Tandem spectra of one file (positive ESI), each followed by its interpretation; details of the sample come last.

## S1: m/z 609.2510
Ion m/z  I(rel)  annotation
301.107  1000
177.055  683  C10H9O3+
209.133  650
126.022  248  C2H8NO3S+
329.103  215
116.071  148  C5H10NO2+
333.222  140
145.029  120  C9H5O2+
351.233  109
70.066  107  C4H8N+
476.248  100
86.097  87  C5H12N+
120.081  83  C8H10N+
210.136  71
Identity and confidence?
Ion C26H45N2O10S2+, likely [M+NH4]+ of C26H41NO10S2; structure open. Likely class: Steroids and steroid derivatives. This scan alone may not settle the call. (p = 0.87). Eluted at 176 s.

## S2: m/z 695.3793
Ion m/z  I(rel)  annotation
126.022  1000  C2H8NO3S+
268.142  495  C13H20N2O4+•
480.279  184
337.253  130
462.268  117
159.117  90  C12H15+
161.133  72  C12H17+
319.242  67
208.064  65  C7H14NO4S+
294.121  62
116.071  57  C5H10NO2+
269.146  57
197.069  54
70.066  53  C4H8N+
Best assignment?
Ion C32H59N2O12S+, likely [M+NH4]+ of C32H55NO12S; structure open. (p = 0.84). Eluted at 179 s.

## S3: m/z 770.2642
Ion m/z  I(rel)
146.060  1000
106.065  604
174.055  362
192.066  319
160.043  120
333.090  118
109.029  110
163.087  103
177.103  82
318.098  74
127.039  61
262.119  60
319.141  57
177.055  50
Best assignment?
Small ions: 127.039 C6H7O3+, 109.029 C6H5O2+, 106.065 C7H8N+. Eluted at 197 s.

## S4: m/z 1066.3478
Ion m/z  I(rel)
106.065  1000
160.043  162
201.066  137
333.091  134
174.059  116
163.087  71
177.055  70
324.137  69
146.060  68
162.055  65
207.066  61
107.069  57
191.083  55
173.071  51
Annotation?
Small ions: 173.071 C10H9N2O+, 106.065 C7H8N+. Eluted at 204 s.

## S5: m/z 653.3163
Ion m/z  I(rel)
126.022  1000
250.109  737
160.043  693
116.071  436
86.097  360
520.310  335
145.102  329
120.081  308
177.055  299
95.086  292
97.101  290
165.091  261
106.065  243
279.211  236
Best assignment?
Small ions: 145.102 C11H13+, 120.081 C8H10N+, 116.071 C5H10NO2+, 106.065 C7H8N+, 97.101 C7H13+, 95.086 C7H11+, 86.097 C5H12N+. Commonly read as 120.081 (phenylalanine immonium), 86.097 (leucine or isoleucine immonium), though other structures fit. Eluted at 205 s.

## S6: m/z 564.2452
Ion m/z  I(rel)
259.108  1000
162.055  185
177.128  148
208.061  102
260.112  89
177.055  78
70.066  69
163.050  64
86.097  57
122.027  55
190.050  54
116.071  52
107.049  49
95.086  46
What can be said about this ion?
Best ion formula, uncertain: C28H38NO11+. This spectrum alone may not be enough to confirm it. Much of the strong signal is not assigned to this ion. Eluted at 205 s.

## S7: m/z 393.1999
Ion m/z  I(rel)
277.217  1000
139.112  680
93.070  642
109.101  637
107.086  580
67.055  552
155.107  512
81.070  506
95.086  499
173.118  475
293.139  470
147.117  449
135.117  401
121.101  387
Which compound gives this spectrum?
Small ions: 173.118 C9H17O3+, 155.107 C9H15O2+, 147.117 C11H15+, 139.112 C9H15O+, 135.117 C10H15+, 121.101 C9H13+, 109.101 C8H13+, 107.086 C8H11+, 95.086 C7H11+, 93.070 C7H9+, 81.070 C6H9+, 67.055 C5H7+. Eluted at 206 s.

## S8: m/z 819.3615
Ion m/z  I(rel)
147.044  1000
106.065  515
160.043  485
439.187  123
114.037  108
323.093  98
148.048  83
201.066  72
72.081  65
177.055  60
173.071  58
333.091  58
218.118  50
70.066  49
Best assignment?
Small ions: 106.065 C7H8N+, 72.081 C4H10N+. Eluted at 206 s.

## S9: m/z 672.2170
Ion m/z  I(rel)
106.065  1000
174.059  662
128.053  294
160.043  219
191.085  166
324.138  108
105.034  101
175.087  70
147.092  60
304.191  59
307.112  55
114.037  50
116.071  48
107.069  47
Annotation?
Small ions: 147.092 C9H11N2+, 106.065 C7H8N+. Eluted at 219 s.

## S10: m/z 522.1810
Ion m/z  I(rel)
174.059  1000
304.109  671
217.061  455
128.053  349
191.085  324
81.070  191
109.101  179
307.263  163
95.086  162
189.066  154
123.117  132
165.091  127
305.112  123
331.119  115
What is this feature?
Small ions: 165.091 C10H13O2+, 123.117 C9H15+, 109.101 C8H13+, 95.086 C7H11+, 81.070 C6H9+. Eluted at 226 s.

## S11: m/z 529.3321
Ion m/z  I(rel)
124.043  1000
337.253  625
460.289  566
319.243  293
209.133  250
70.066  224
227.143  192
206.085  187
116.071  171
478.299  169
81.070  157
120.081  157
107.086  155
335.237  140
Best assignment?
Small ions: 120.081 C8H10N+, 116.071 C5H10NO2+, 107.086 C8H11+, 81.070 C6H9+, 70.066 C4H8N+. Commonly read as 120.081 (phenylalanine immonium), 70.066 (proline immonium), though other structures fit. Tentative formulas, best first: C27H49N2O6S+ 0.23. Eluted at 230 s.

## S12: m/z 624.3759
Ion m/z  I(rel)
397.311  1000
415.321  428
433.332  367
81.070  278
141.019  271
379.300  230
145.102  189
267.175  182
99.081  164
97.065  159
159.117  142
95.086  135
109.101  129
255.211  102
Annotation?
Tentative formulas, best first: C33H54NO10+ 0.61. Top candidate: [M+NH4]+ of C33H50O10. Assuming C33H54NO10+: peaks explained: 433.332 C27H45O4+, 415.321 C27H43O3+, 397.311 C27H41O2+, 379.300 C27H39O+, 267.175 C19H23O+, 255.211 C19H27+, 159.117 C12H15+, 145.102 C11H13+, 141.019 C6H5O4+, 109.101 C8H13+, 99.081 C6H11O+, 97.065 C6H9O+, 95.086 C7H11+, 81.070 C6H9+. Eluted at 239 s.

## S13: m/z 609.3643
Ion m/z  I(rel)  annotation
109.101  1000  C8H13+
81.070  378  C6H9+
433.332  365  C27H45O4+
271.206  239  C19H27O+
127.112  205  C8H15O+
269.190  176  C19H25O+
415.321  135  C27H43O3+
67.055  104  C5H7+
434.335  101
253.196  100  C19H25+
95.086  98  C7H11+
145.123  94  C8H17O2+
133.101  88  C10H13+
97.065  87  C6H9O+
What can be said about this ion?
Ion C33H53O10+, likely [M+H]+ of C33H52O10; structure open. Likely class: Steroids and steroid derivatives. (p = 0.74). Eluted at 250 s.

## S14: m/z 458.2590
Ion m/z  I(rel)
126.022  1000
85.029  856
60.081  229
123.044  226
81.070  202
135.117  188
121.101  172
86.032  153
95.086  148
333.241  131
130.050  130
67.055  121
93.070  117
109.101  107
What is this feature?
Small ions: 135.117 C10H15+, 130.050 C5H8NO3+, 123.044 C7H7O2+, 121.101 C9H13+, 109.101 C8H13+, 95.086 C7H11+, 93.070 C7H9+, 85.029 C4H5O2+, 81.070 C6H9+, 67.055 C5H7+, 60.081 C3H10N+. Commonly read as 85.029 (the acylcarnitine marker), though other structures fit. Tentative formulas, best first: C23H40NO6S+ 0.09. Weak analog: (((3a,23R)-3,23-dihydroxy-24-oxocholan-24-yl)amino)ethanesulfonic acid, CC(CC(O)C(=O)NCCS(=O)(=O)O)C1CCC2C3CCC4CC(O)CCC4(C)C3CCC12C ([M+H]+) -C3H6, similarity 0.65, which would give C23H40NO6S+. Eluted at 257 s.

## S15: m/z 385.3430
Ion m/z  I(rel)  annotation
229.109  1000
385.343  990  precursor
72.081  527  C4H10N+
130.050  453  C5H8NO3+
231.125  427
95.086  377  C7H11+
230.117  355
109.101  336  C8H13+
85.029  271  C4H5O2+
156.012  240
115.087  215  C5H11N2O+
69.070  208  C5H9+
121.101  197  C9H13+
81.070  185  C6H9+
What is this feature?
Best ion formula, uncertain: C22H45N2O3+. This scan alone may not settle the call. (p = 0.77). Eluted at 262 s.

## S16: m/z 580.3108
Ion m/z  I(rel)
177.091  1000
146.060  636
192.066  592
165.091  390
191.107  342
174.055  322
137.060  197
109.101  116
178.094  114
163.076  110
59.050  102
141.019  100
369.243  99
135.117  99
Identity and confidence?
Small ions: 165.091 C10H13O2+, 141.019 C6H5O4+, 137.060 C8H9O2+, 135.117 C10H15+, 109.101 C8H13+, 59.050 C3H7O+. Tentative formulas, best first: C30H46NO10+ 0.22. Eluted at 271 s.

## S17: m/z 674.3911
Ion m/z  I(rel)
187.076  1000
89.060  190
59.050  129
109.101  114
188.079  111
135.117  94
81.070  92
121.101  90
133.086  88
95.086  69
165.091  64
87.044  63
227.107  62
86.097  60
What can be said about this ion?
Tentative formulas, best first: C37H56NO10+ 0.75. Assuming C37H56NO10+: fragments: 227.107 C15H15O2+, 187.076 C12H11O2+, 165.091 C10H13O2+, 135.117 C10H15+, 121.101 C9H13+, 109.101 C8H13+, 95.086 C7H11+, 87.044 C4H7O2+, 81.070 C6H9+, 59.050 C3H7O+. Eluted at 271 s.

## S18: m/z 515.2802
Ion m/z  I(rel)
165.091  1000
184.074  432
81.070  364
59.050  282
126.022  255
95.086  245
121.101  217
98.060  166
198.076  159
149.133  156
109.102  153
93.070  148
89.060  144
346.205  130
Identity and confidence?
Small ions: 165.091 C10H13O2+, 149.133 C11H17+, 121.101 C9H13+, 109.102 C8H13+, 98.060 C5H8NO+, 95.086 C7H11+, 93.070 C7H9+, 89.060 C4H9O2+, 81.070 C6H9+, 59.050 C3H7O+. Eluted at 275 s.

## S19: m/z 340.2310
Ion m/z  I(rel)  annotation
81.070  1000  C6H9+
136.043  504  C4H10NO2S+ from *SCC(N)C(=O)OC
95.086  322  C7H11+
121.101  289  C9H13+
62.061  204  C2H8NO+
149.133  198  C11H17+
109.101  165  C8H13+
107.086  122  C8H11+
93.070  121  C7H9+
137.133  109  C10H17+ from *CC=C(C)CCC=C(C)C
135.117  107  C10H15+
123.117  98  C9H15+ from *C=C(C)CCC=C(C)C
69.070  85  C5H9+ from *CC=C(C)C
119.016  84  C4H7O2S+
Best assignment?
[M+H]+ of C19H33NO2S, probably S-[(2E,6E)-farnesyl]-cysteine methyl ester, COC(=O)C(N)CSCC=C(C)CCC=C(C)CCC=C(C)C. Likely class: Prenol lipids. (p = 0.75). Eluted at 276 s.
Candidates for C19H33NO2S [M+H]+, with the chance of each: S-[(2E,6E)-farnesyl]-cysteine methyl ester, COC(=O)C(N)CSCC=C(C)CCC=C(C)CCC=C(C)C, p=75%; something else, p=25%

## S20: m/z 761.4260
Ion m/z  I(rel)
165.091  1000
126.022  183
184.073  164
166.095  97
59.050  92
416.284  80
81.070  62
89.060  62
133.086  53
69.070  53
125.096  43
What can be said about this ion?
Small ions: 165.091 C10H13O2+, 133.086 C6H13O3+, 89.060 C4H9O2+, 81.070 C6H9+, 69.070 C5H9+, 59.050 C3H7O+. Eluted at 290 s.

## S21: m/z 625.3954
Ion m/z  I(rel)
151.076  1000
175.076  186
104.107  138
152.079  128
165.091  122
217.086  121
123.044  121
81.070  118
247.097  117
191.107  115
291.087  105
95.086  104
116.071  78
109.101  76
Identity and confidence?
Small ions: 151.076 C9H11O2+, 123.044 C7H7O2+, 116.071 C5H10NO2+, 109.101 C8H13+, 104.107 C5H14NO+, 95.086 C7H11+, 81.070 C6H9+. Eluted at 302 s.

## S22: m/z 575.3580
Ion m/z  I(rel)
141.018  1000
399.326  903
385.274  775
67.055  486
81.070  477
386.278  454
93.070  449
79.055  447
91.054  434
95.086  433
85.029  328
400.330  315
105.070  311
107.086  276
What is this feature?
Losses from the precursor: C6H8O6 to 399.326. Small ions: 141.018 C6H5O4+, 107.086 C8H11+, 105.070 C8H9+, 95.086 C7H11+, 93.070 C7H9+, 91.054 C7H7+, 85.029 C4H5O2+, 81.070 C6H9+, 79.055 C6H7+, 67.055 C5H7+. Commonly read as 91.054 (benzyl or tropylium), though other structures fit. Eluted at 302 s.

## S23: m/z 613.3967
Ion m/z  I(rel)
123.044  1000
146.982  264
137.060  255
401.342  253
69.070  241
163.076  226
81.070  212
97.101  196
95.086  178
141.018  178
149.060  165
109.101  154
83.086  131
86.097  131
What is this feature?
Small ions: 141.018 C6H5O4+, 137.060 C8H9O2+, 123.044 C7H7O2+, 109.101 C8H13+, 97.101 C7H13+, 95.086 C7H11+, 86.097 C5H12N+, 83.086 C6H11+, 81.070 C6H9+, 69.070 C5H9+. Tentative formulas, best first: C34H53N4O6+ 0.23. Eluted at 306 s.

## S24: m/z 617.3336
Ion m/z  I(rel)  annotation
339.290  1000  C21H39O3+
155.011  561
340.293  398
89.060  318
151.076  290  C9H11O2+
177.055  202  C10H9O3+
109.101  190  C8H13+
107.086  174  C8H11+
83.086  167  C6H11+
95.086  159  C7H11+
81.070  159  C6H9+
175.076  155  C11H11O2+
69.070  144  C5H9+
98.984  144
Which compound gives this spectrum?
Best ion formula, uncertain: C34H49O10+. Another ion of the same compound would help confirm this. (p = 0.68). Eluted at 307 s.

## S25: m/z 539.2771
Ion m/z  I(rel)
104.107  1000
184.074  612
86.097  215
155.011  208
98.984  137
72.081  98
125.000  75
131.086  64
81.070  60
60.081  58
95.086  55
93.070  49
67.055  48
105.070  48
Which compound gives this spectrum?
Small ions: 131.086 C10H11+, 104.107 C5H14NO+, 95.086 C7H11+, 86.097 C5H12N+, 81.070 C6H9+, 72.081 C4H10N+, 60.081 C3H10N+. Commonly read as 104.107 (choline), though other structures fit. Eluted at 308 s.

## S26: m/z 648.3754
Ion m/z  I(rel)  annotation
165.091  1000  C10H13O2+
167.071  116  C9H11O3+
166.095  104
205.122  68  C13H17O2+
121.101  48  C9H13+
149.133  41  C11H17+
109.101  41  C8H13+
107.086  40  C8H11+
Annotation?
Ion C35H54NO10+, likely [M+NH4]+ of C35H50O10; structure open. (p = 0.90). Eluted at 313 s.

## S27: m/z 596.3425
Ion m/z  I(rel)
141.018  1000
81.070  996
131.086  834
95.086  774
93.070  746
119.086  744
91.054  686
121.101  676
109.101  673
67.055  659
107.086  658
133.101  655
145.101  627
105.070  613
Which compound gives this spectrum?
Small ions: 145.101 C11H13+, 141.018 C6H5O4+, 133.101 C10H13+, 131.086 C10H11+, 121.101 C9H13+, 119.086 C9H11+, 109.101 C8H13+, 107.086 C8H11+, 105.070 C8H9+, 95.086 C7H11+, 93.070 C7H9+, 91.054 C7H7+, 81.070 C6H9+, 67.055 C5H7+. Commonly read as 91.054 (benzyl or tropylium), though other structures fit. Tentative formulas, best first: C31H50NO10+ 0.22. Eluted at 314 s.

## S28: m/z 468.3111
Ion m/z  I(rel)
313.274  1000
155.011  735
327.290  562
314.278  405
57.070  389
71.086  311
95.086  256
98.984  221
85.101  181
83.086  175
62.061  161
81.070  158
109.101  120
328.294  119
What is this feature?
Small ions: 109.101 C8H13+, 95.086 C7H11+, 85.101 C6H13+, 83.086 C6H11+, 81.070 C6H9+, 71.086 C5H11+, 62.061 C2H8NO+, 57.070 C4H9+. Eluted at 318 s.

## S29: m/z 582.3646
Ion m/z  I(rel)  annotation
123.044  1000  C7H7O2+
389.306  528  C25H41O3+
95.086  491  C7H11+
81.070  348  C6H9+
109.101  336  C8H13+
147.044  236  C9H7O2+
121.101  225  C9H13+
165.091  173  C10H13O2+
67.055  173  C5H7+
390.308  169
119.086  156  C9H11+
89.060  151
83.086  143  C6H11+
107.086  137  C8H11+
Identity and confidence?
Best ion formula, uncertain: C31H52NO9+. (p = 0.55). Eluted at 318 s.

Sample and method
Source: Mus musculus
Acquired on: Q Exactive
Preparation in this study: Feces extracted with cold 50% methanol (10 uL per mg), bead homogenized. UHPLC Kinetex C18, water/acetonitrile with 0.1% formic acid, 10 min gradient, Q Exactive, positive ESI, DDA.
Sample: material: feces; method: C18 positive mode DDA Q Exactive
Dataset: Maternal Infant Mouse Antibiotics
